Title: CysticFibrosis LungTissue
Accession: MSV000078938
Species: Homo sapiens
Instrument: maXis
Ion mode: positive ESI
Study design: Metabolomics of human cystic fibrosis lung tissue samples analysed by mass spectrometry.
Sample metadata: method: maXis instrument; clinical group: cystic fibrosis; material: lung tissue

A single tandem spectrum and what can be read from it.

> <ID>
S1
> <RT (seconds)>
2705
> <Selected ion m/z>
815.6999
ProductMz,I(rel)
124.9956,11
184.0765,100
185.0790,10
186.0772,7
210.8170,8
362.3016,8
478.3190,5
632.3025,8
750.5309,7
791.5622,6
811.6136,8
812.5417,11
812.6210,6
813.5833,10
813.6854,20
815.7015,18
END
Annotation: Probably SM 42:1;O2, C47H95N2O6P, as [M+H]+.
